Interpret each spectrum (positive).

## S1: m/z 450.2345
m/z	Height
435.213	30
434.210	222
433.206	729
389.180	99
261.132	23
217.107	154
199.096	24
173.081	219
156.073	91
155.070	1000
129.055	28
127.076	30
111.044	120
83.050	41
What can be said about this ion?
[M+NH4]+ of C20H32O10, probably 1,4,7,14,17,20-hexaoxacyclohexacosane-8,13,21,26-tetrone, O=C1CCCCC(=O)OCCOCCOC(=O)CCCCC(=O)OCCOCCO1. (p = 0.74). RT = 10.6 min.
Candidates for C20H32O10 [M+NH4]+, with the chance of each: 1,4,7,14,17,20-hexaoxacyclohexacosane-8,13,21,26-tetrone, O=C1CCCCC(=O)OCCOCCOC(=O)CCCCC(=O)OCCOCCO1 0.74; other 0.26
Peak formulas, by exact mass: 83.050 C5H7O+; 111.044 C6H7O2+; 217.107 C10H17O5+; 389.180 C18H29O9+ (C2H7NO lost); 433.206 C20H33O10+ (NH3 lost)

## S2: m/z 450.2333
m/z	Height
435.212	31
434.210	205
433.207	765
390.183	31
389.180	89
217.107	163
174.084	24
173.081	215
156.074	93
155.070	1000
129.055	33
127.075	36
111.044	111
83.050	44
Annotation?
[M+NH4]+ of C20H32O10, probably 1,4,7,14,17,20-hexaoxacyclohexacosane-8,13,21,26-tetrone, O=C1CCCCC(=O)OCCOCCOC(=O)CCCCC(=O)OCCOCCO1. Likely class: Carboxylic acids and derivatives. (p = 0.74). RT = 10.7 min.
Candidates for C20H32O10 [M+NH4]+, with the chance of each: 1,4,7,14,17,20-hexaoxacyclohexacosane-8,13,21,26-tetrone, O=C1CCCCC(=O)OCCOCCOC(=O)CCCCC(=O)OCCOCCO1 0.74; other 0.26
Peak formulas, by exact mass: 83.050 C5H7O+; 111.044 C6H7O2+; 217.107 C10H17O5+; 389.180 C18H29O9+ (C2H7NO lost); 433.207 C20H33O10+ (NH3 lost)

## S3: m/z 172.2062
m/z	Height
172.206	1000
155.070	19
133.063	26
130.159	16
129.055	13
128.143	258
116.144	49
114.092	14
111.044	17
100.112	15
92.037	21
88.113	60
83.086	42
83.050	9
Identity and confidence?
Likely formula C11H25N ([M+H]+, ion C11H26N+). Likely class: Organonitrogen compounds. (p = 0.84). RT = 10.8 min.
Peak formulas, by exact mass: 83.086 C6H11+ (C5H15N lost); 88.113 C5H14N+ (C6H12 lost); 100.112 C6H14N+ (C5H12 lost); 116.144 C7H18N+ (C4H8 lost); 128.143 C8H18N+ (C3H8 lost); 130.159 C8H20N+ (C3H6 lost); 172.206 C11H26N+ (precursor)

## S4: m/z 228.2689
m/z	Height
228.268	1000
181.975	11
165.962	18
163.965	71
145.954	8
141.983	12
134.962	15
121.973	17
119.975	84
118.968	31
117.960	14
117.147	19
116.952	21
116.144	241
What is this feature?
Composition C15H34N+; not identified further. Likely class: Organonitrogen compounds. This scan alone may not settle the call. (p = 0.96). RT = 10.9 min.
Peak formulas, by exact mass: 116.144 C7H18N+; 228.268 C15H34N+ (precursor)

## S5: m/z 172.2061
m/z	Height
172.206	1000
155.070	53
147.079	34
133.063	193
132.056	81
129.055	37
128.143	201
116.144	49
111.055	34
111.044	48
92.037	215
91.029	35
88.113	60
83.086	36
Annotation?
Tentative composition C11H26N+. This scan alone may not settle the call. RT = 10.7 min

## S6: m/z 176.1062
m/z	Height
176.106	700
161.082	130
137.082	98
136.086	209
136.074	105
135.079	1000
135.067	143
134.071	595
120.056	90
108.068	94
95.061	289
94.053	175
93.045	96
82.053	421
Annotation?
Tentative composition C11H14NO+. This scan alone may not settle the call. (p = 0.87). RT = 10.8 min.
Peak formulas, by exact mass: 135.079 C9H11O+ (C2H3N lost); 176.106 C11H14NO+ (precursor)

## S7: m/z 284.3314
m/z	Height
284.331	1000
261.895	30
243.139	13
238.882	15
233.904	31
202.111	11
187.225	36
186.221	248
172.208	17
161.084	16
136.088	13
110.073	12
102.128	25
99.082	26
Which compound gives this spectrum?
Tentative composition C19H42N+. This scan alone may not settle the call. (p = 0.81). RT = 10.6 min.
Peak formulas, by exact mass: 102.128 C6H16N+; 172.208 C11H26N+; 186.221 C12H28N+ (C7H14 lost); 284.331 C19H42N+ (precursor)

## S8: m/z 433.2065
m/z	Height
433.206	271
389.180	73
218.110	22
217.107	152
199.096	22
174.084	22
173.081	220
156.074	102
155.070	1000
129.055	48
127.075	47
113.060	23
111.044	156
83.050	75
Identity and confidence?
[M+H]+ of C20H32O10; best candidate, uncertain: 1,4,7,14,17,20-hexaoxacyclohexacosane-8,13,21,26-tetrone, O=C1CCCCC(=O)OCCOCCOC(=O)CCCCC(=O)OCCOCCO1. Likely class: Carboxylic acids and derivatives. (p = 0.67). RT = 10.6 min.
Candidates for C20H32O10 [M+H]+, with the chance of each: 1,4,7,14,17,20-hexaoxacyclohexacosane-8,13,21,26-tetrone, O=C1CCCCC(=O)OCCOCCOC(=O)CCCCC(=O)OCCOCCO1 0.67; other 0.33
Peak formulas, by exact mass: 83.050 C5H7O+; 111.044 C6H7O2+; 127.075 C7H11O2+; 129.055 C6H9O3+; 217.107 C10H17O5+; 389.180 C18H29O9+ (C2H4O lost); 433.206 C20H33O10+ (precursor)

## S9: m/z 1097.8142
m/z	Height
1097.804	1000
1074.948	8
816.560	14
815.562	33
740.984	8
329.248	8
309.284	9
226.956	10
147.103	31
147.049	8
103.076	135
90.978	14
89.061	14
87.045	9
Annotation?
Small ions: 89.061 C4H9O2+, 87.045 C4H7O2+. No confident formula. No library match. RT = 10.8 min

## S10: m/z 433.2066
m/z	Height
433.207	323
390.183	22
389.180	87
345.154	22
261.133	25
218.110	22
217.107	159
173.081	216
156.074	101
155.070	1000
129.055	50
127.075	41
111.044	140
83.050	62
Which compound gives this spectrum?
[M+H]+ of C20H32O10; best candidate, uncertain: 1,4,7,14,17,20-hexaoxacyclohexacosane-8,13,21,26-tetrone, O=C1CCCCC(=O)OCCOCCOC(=O)CCCCC(=O)OCCOCCO1. (p = 0.67). RT = 10.7 min.
Candidates for C20H32O10 [M+H]+, with the chance of each: 1,4,7,14,17,20-hexaoxacyclohexacosane-8,13,21,26-tetrone, O=C1CCCCC(=O)OCCOCCOC(=O)CCCCC(=O)OCCOCCO1 0.67; other 0.33
Peak formulas, by exact mass: 83.050 C5H7O+; 111.044 C6H7O2+; 127.075 C7H11O2+; 129.055 C6H9O3+; 217.107 C10H17O5+; 389.180 C18H29O9+ (C2H4O lost); 433.207 C20H33O10+ (precursor)

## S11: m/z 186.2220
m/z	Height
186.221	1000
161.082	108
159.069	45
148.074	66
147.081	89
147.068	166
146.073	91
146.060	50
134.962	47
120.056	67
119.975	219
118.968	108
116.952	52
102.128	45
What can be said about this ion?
Tentative composition C12H28N+. Possibly formed in the source. RT = 10.7 min

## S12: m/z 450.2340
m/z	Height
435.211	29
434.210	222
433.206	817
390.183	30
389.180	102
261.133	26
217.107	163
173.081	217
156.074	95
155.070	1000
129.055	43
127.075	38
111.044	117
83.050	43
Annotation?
[M+NH4]+ of C20H32O10, probably 1,4,7,14,17,20-hexaoxacyclohexacosane-8,13,21,26-tetrone, O=C1CCCCC(=O)OCCOCCOC(=O)CCCCC(=O)OCCOCCO1. Likely class: Carboxylic acids and derivatives. (p = 0.74). RT = 10.9 min.
Candidates for C20H32O10 [M+NH4]+, with the chance of each: 1,4,7,14,17,20-hexaoxacyclohexacosane-8,13,21,26-tetrone, O=C1CCCCC(=O)OCCOCCOC(=O)CCCCC(=O)OCCOCCO1 0.74; other 0.26
Peak formulas, by exact mass: 83.050 C5H7O+; 111.044 C6H7O2+; 129.055 C6H9O3+; 217.107 C10H17O5+; 389.180 C18H29O9+ (C2H7NO lost); 433.206 C20H33O10+ (NH3 lost)

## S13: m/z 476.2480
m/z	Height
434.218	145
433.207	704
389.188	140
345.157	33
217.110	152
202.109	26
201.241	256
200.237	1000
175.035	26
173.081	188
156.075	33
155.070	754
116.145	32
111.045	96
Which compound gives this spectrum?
Formula candidates: C22H38NO10+ (score 0.33, explains 84%). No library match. RT = 10.6 min

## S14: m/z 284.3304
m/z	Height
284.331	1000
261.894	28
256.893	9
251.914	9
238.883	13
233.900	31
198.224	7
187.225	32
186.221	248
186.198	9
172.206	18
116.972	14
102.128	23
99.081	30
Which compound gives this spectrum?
Tentative composition C19H42N+. This scan alone may not settle the call. (p = 0.80). RT = 10.8 min.
Peak formulas, by exact mass: 102.128 C6H16N+; 172.206 C11H26N+; 186.221 C12H28N+ (C7H14 lost); 284.331 C19H42N+ (precursor)

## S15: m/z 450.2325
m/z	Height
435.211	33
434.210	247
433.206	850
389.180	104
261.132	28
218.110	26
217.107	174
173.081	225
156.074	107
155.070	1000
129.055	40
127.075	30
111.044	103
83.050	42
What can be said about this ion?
[M+NH4]+ of C20H32O10, probably 1,4,7,14,17,20-hexaoxacyclohexacosane-8,13,21,26-tetrone, O=C1CCCCC(=O)OCCOCCOC(=O)CCCCC(=O)OCCOCCO1. Likely class: Carboxylic acids and derivatives. (p = 0.74). RT = 10.8 min.
Candidates for C20H32O10 [M+NH4]+, with the chance of each: 1,4,7,14,17,20-hexaoxacyclohexacosane-8,13,21,26-tetrone, O=C1CCCCC(=O)OCCOCCOC(=O)CCCCC(=O)OCCOCCO1 0.74; other 0.26
Peak formulas, by exact mass: 83.050 C5H7O+; 111.044 C6H7O2+; 129.055 C6H9O3+; 217.107 C10H17O5+; 389.180 C18H29O9+ (C2H7NO lost); 433.206 C20H33O10+ (NH3 lost)

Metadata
Organism: Homo sapiens
MS platform: Q Exactive
Sample: blank injection
Study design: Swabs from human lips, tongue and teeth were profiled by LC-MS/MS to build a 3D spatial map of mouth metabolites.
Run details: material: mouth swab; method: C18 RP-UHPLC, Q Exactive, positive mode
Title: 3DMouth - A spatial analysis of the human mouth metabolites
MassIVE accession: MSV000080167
